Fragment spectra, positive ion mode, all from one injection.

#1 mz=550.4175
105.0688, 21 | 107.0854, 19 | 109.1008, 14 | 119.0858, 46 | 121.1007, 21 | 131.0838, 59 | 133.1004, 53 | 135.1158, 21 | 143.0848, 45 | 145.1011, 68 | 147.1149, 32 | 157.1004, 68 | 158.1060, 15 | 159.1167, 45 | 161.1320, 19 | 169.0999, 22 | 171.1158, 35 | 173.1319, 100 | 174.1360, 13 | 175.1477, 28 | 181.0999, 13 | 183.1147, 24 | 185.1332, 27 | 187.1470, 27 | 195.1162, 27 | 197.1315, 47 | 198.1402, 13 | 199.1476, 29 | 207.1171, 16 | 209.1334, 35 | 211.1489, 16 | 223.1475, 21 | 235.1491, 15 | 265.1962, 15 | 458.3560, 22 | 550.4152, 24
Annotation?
Low-mass fragments fit 173.1319 C13H17+, 171.1158 C13H15+, 161.1320 C12H17+, 159.1167 C12H15+, 157.1004 C12H13+, 145.1011 C11H13+, 143.0848 C11H11+, 135.1158 C10H15+, 133.1004 C10H13+, 121.1007 C9H13+, 119.0858 C9H11+, 109.1008 C8H13+, 107.0854 C8H11+, 105.0688 C8H9+. RT 10.8 min.

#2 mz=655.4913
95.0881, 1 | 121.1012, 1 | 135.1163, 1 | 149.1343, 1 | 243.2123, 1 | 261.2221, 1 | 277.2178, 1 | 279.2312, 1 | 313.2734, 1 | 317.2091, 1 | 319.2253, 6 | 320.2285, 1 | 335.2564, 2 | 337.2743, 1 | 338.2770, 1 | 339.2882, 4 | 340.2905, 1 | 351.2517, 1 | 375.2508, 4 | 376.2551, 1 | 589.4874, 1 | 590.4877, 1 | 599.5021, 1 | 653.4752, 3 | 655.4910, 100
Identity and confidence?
Tentative composition C39H68NaO6+. RT 10.8 min.
Peak formulas, by exact mass: 655.4910: C39H68NaO6+ (precursor) | 339.2882: C21H39O3+ | 337.2743: C21H37O3+ | 313.2734: C19H37O3+ | 279.2312: C18H31O2+ | 261.2221: C18H29O+ | 135.1163: C10H15+ | 121.1012: C9H13+

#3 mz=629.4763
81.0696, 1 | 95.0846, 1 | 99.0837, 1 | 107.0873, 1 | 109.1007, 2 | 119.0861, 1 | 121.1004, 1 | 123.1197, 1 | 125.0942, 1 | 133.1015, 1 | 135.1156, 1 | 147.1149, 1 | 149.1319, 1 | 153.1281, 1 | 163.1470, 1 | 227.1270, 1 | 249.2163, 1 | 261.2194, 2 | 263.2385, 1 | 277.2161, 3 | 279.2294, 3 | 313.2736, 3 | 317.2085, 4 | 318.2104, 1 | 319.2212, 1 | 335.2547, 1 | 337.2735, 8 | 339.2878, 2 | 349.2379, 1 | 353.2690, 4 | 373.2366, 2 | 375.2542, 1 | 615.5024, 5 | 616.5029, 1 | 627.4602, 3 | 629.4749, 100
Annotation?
Tentative composition C37H66NaO6+. RT 10.8 min.
Peak formulas, by exact mass: 629.4749: C37H66NaO6+ (precursor) | 353.2690: C21H37O4+ | 349.2379: C21H33O4+ | 337.2735: C21H37O3+ | 335.2547: C19H36NaO3+ | 317.2085: C18H30NaO3+ | 313.2736: C19H37O3+ | 279.2294: C16H32NaO2+ | 277.2161: C18H29O2+ | 261.2194: C16H30NaO+ | 227.1270: C12H19O4+ | 163.1470: C12H19+ | 149.1319: C11H17+ | 135.1156: C10H15+ | 133.1015: C10H13+ | 125.0942: C6H14NaO+ | 121.1004: C9H13+ | 119.0861: C9H11+ | 109.1007: C8H13+ | 95.0846: C7H11+ | 81.0696: C6H9+

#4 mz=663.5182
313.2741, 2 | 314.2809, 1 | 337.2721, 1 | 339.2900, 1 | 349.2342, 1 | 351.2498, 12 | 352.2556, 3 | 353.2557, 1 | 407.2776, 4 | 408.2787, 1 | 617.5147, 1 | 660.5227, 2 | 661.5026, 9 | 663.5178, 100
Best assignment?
C38H72NaO7+; most likely C38H72O7 as [M+Na]+. No structure assigned. Likely class: Glycerolipids. Confidence 0.82. RT 10.9 min.
Possible structures for C38H72O7 [M+Na]+ (probability): 7% CCCCCCCCCCCCCCCC(=O)OCC(CO)OC(=O)CCCCCCCC(=O)OCCCCCCCCCC (in silico) | 4% CCCCCCCCCCCCCCCC(=O)OCC(CO)OC(=O)CCCCCCCCCCCCCCCC(=O)OCC (in silico) | 89% none of these
Peak formulas, by exact mass: 663.5178: C38H72NaO7+ (precursor) | 407.2776: C22H40NaO5+ | 351.2498: C19H36NaO4+ | 349.2342: C19H34NaO4+ | 339.2900: C21H39O3+ | 313.2741: C19H37O3+

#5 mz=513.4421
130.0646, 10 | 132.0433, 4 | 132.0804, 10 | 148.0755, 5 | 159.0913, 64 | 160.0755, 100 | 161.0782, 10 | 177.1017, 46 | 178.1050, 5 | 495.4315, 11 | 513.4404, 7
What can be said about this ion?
Likely N-[2-(5-hydroxy-1H-indol-3-yl)ethyl]tricosanamide, CCCCCCCCCCCCCCCCCCCCCCC(=O)NCCc1c[nH]c2ccc(O)cc12 or a close isomer (C33H56N2O2, [M+H]+). Likely class: Indoles and derivatives. Confidence 0.73. RT 10.9 min.
Possible structures for C33H56N2O2 [M+H]+ (probability): 73% N-[2-(5-hydroxy-1H-indol-3-yl)ethyl]tricosanamide, CCCCCCCCCCCCCCCCCCCCCCC(=O)NCCc1c[nH]c2ccc(O)cc12 | 27% none of these
Peak formulas, by exact mass: 513.4404: C33H57N2O2+ (precursor) | 495.4315: C33H55N2O+ loss of H2O | 177.1017: C10H13N2O+ | 160.0755: C10H10NO+ | 159.0913: C10H11N2+ | 148.0755: C9H10NO+ | 132.0804: C9H10N+ | 132.0433: C8H6NO+ | 130.0646: C9H8N+

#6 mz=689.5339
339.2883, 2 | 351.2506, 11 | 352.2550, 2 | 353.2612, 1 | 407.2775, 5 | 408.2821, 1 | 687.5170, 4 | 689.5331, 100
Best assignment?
Tentative composition C40H74NaO7+. RT 10.9 min.
Peak formulas, by exact mass: 689.5331: C40H74NaO7+ (precursor) | 339.2883: C21H39O3+

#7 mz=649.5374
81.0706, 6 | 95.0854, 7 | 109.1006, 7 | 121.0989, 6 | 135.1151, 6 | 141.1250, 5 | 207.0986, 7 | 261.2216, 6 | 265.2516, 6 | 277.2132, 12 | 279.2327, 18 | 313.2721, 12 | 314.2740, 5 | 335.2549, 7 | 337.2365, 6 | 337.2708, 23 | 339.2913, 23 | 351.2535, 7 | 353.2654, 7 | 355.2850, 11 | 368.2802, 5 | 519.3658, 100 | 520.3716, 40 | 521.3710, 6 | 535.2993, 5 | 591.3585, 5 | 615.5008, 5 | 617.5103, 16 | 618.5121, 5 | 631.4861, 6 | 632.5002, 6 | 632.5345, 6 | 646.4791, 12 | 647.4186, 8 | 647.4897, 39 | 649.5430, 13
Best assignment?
Precursor loses CH4O to 617.5103. Low-mass fragments fit 109.1006 C8H13+, 95.0854 C7H11+. RT 10.9 min.

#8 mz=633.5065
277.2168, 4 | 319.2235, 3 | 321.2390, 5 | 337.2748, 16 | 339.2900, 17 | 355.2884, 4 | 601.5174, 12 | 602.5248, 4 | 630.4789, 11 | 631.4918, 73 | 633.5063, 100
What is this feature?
Tentative composition C37H70NaO6+. A better scan would help confirm this. RT 11.0 min.

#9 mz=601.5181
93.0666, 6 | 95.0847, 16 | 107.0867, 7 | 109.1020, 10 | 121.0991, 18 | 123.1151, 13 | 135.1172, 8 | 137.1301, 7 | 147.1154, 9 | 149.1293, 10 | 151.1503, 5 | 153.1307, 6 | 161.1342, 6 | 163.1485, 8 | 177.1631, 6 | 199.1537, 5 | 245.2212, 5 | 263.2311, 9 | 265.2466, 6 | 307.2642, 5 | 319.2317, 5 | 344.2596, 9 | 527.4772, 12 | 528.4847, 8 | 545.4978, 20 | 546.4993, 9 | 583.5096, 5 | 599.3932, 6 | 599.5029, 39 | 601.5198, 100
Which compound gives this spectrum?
Tentative composition C39H69O4+. RT 11.1 min.

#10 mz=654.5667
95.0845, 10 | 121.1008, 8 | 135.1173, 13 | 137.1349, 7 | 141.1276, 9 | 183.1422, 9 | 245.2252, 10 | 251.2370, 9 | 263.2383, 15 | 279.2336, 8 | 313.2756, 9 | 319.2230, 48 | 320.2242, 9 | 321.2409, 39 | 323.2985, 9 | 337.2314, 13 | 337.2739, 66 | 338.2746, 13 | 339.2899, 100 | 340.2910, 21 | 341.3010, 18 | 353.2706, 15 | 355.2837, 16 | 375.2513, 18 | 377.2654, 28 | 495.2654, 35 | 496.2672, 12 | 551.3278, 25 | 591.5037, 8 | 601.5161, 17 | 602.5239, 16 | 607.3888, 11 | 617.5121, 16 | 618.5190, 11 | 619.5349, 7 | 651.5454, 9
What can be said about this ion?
C39H76NO6+; most likely C39H72O6 as [M+NH4]+. No structure assigned. Confidence 0.80. RT 11.1 min.
Peak formulas, by exact mass: 618.5190: C39H70O5+• | 602.5239: C39H70O4+• | 601.5161: C39H69O4+ loss of 2 H2O + NH3 | 355.2837: C21H39O4+ | 353.2706: C24H35NO+• | 339.2899: C21H39O3+ | 337.2739: C21H37O3+ | 321.2409: C20H33O3+ | 251.2370: C17H31O+ | 245.2252: C18H29+ | 141.1276: C9H17O+ | 135.1173: C10H15+ | 121.1008: C9H13+ | 95.0845: C7H11+

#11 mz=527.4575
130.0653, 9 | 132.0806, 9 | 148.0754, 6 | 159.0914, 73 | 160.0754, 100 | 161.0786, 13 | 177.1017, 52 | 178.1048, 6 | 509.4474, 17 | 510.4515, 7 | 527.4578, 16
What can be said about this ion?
Likely N-lignoceroyl-5-hydroxytryptamide, CCCCCCCCCCCCCCCCCCCCCCCC(=O)NCCc1c[nH]c2ccc(O)cc12 or a close isomer (C34H58N2O2, [M+H]+). Likely class: Indoles and derivatives. Confidence 0.79. RT 11.2 min.
Possible structures for C34H58N2O2 [M+H]+ (probability): 79% N-lignoceroyl-5-hydroxytryptamide, CCCCCCCCCCCCCCCCCCCCCCCC(=O)NCCc1c[nH]c2ccc(O)cc12 | 21% none of these
Peak formulas, by exact mass: 527.4578: C34H59N2O2+ (precursor) | 509.4474: C34H57N2O+ loss of H2O | 177.1017: C10H13N2O+ | 160.0754: C10H10NO+ | 159.0914: C10H11N2+ | 148.0754: C9H10NO+ | 132.0806: C9H10N+ | 130.0653: C9H8N+

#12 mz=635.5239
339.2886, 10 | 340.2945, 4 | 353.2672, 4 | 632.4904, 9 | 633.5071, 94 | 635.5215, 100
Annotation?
The ion is C37H72NaO6+. This ion alone may not settle the call. RT 11.2 min.

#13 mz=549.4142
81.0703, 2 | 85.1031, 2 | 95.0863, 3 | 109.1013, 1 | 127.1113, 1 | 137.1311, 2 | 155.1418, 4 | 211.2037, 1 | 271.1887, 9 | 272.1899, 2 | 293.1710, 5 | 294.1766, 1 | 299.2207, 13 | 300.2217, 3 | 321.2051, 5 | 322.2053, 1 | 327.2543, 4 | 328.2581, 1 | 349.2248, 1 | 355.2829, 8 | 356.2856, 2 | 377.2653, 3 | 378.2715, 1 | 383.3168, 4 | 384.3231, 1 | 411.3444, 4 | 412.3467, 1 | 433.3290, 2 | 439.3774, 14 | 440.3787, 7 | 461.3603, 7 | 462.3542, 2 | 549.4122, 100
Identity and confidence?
Tentative composition C31H58NaO6+. RT 11.3 min.
Peak formulas, by exact mass: 549.4122: C31H58NaO6+ (precursor) | 439.3774: C27H51O4+ | 433.3290: C25H46NaO4+ | 383.3168: C23H43O4+ | 377.2653: C21H38NaO4+ | 299.2207: C17H31O4+ | 293.1710: C15H26NaO4+ | 155.1418: C10H19O+ | 127.1113: C8H15O+ | 109.1013: C8H13+ | 81.0703: C6H9+

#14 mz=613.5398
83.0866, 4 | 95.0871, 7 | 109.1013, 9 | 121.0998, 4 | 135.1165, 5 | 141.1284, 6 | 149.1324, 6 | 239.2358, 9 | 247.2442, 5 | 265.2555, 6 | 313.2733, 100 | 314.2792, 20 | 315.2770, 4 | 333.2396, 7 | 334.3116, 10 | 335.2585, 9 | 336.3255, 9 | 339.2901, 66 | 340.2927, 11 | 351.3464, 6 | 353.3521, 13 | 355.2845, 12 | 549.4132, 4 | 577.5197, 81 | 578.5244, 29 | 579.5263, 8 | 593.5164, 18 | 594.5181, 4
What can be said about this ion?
[M+H]+ of C37H72O6; a weak lead is CCCCCCCCCCCCCCCC(=O)OC(CCCCCCCCCCC)CCCCCC(=O)OCC(O)CO or something close to it. Confidence 0.52. RT 11.3 min.
Peak formulas, by exact mass: 577.5197: C37H69O4+ loss of 2 H2O | 355.2845: C21H39O4+ | 339.2901: C21H39O3+ | 335.2585: C21H35O3+ | 313.2733: C19H37O3+ | 239.2358: C16H31O+ | 149.1324: C11H17+ | 135.1165: C10H15+ | 109.1013: C8H13+

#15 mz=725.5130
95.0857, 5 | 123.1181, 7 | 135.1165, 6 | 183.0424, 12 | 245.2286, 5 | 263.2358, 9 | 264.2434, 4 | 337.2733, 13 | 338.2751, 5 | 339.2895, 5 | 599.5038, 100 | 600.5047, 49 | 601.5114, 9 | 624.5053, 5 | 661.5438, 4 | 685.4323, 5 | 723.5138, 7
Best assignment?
C41H74O8P+; most likely C41H73O8P as [M+H]+. No structure assigned. Confidence 0.96. RT 11.3 min.
Possible structures for C41H73O8P [M+H]+ (probability): 30% CCCCCC=CCC=CCCCCCCCC(=O)OCC(COP(=O)(O)OCC)OC(=O)CCCCCCCC=CCC=CCCCCC | 9% CCC=CCC=CCC=CCCCCCCCCCC(=O)OC(COC(=O)CCCCCCCC=CCCCCCC)COP(=O)(O)OCC | 61% none of these
Peak formulas, by exact mass: 599.5038: C39H67O4+ | 339.2895: C21H39O3+ | 337.2733: C21H37O3+ | 263.2358: C18H31O+ | 135.1165: C10H15+ | 95.0857: C7H11+

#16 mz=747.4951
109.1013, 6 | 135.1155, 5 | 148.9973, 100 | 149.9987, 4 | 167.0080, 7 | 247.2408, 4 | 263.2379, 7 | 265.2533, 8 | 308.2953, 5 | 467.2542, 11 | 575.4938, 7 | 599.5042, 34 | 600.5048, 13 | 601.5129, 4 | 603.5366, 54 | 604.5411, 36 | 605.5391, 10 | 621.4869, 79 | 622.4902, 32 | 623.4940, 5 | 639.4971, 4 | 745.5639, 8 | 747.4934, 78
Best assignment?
C41H73NaO8P+; most likely C41H73O8P as [M+Na]+. No structure assigned. Likely class: Glycerophospholipids. Confidence 0.97. RT 11.3 min.
Possible structures for C41H73O8P [M+Na]+ (probability): 30% CCCCCC=CCC=CCCCCCCCC(=O)OCC(COP(=O)(O)OCC)OC(=O)CCCCCCCC=CCC=CCCCCC | 12% CCCC=CCC=CCCCCCCCC(=O)OCC(COP(=O)(O)OCC)OC(=O)CCCCCCCCCC=CCC=CCCCCC | 5% CCC=CCC=CCC=CCC=CCCC(=O)OC(COC(=O)CCCCCCCCCCCCCCCCCCC)COP(=O)(O)OCC | 4% CCCCC=CCC=CCCCCCCCC(=O)OCC(COP(=O)(O)OCC)OC(=O)CCCCCCCC=CCC=CCCCCCC | 49% none of these
Peak formulas, by exact mass: 747.4934: C41H73NaO8P+ (precursor) | 603.5366: C39H71O4+ | 601.5129: C37H70NaO4+ | 599.5042: C39H67O4+ | 265.2533: C18H33O+ | 247.2408: C18H31+ | 167.0080: C2H9NaO5P+ | 148.9973: C2H7NaO4P+ | 109.1013: C8H13+

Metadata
Source given for the study: food metagenome
Instrument: maXis
Preparation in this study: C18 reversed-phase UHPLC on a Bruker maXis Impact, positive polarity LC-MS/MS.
Study design: A test dataset of diverse food samples (plant, meat, dairy, fish, processed foods) analysed by untargeted LC-MS/MS for a food ontology and metabolomics workshop. Each run is a different food item; no experimental intervention is designed.
Run details: setting: food; method: maXis Impact C18 RP-UHPLC positive mode; material: pistachio baklava
Dataset: GFOP CMI workshop test data
